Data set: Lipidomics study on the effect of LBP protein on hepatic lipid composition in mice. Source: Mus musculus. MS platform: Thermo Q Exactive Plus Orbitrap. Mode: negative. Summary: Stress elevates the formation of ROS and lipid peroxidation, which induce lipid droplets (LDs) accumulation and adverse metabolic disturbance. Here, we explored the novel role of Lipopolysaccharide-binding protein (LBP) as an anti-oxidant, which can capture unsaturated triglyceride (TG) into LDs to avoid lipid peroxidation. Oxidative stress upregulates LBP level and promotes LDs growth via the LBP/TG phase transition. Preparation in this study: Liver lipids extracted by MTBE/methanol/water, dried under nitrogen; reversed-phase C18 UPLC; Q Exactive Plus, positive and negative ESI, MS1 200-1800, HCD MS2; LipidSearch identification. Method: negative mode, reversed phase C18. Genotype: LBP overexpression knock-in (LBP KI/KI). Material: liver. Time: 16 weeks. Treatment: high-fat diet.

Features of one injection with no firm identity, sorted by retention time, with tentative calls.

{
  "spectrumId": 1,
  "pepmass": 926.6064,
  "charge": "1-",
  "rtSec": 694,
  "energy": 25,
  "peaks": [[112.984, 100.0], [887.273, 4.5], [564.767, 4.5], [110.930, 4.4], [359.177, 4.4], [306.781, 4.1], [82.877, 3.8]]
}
Best ion formula, uncertain: C48H90NNaO12P-. Another ion of the same compound would help confirm this. Confidence 0.75.
Peaks:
112.984: C2H2NaO4-

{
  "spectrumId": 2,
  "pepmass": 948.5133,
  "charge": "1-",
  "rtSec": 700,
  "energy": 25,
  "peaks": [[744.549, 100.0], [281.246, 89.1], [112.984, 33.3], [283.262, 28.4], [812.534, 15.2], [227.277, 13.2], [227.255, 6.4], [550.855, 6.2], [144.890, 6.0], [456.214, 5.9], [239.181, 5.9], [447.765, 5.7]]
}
Best ion formula, uncertain: C48H78F3NO12P-. Another ion of the same compound would help confirm this. Confidence 0.51.
Peaks:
239.181: C12H25F2O2-
281.246: C18H33O2-
283.262: C18H35O2-
744.549: C46H73F3NO3-

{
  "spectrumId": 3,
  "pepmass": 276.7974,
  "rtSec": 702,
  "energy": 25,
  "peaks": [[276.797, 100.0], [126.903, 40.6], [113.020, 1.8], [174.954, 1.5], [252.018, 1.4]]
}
Likely inorganic or metal-containing ion. Confidence 0.65.
